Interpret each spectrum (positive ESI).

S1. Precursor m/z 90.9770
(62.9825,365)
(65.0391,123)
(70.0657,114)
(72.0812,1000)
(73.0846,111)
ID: Mass differences fit CO to 62.9825.

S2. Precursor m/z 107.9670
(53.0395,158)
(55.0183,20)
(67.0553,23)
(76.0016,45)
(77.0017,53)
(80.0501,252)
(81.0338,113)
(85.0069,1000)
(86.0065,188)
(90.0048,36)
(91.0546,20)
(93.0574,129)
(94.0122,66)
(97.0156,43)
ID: Not annotated.

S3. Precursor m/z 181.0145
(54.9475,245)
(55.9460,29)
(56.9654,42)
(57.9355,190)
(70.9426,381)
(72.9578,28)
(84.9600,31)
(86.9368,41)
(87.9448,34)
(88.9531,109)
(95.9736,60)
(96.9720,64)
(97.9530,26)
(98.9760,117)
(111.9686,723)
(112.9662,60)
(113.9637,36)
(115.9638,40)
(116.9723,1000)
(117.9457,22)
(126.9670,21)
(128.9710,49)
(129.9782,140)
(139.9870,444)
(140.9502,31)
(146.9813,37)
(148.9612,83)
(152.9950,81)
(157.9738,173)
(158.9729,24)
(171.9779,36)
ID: Reads as inorganic or metal-containing ion.
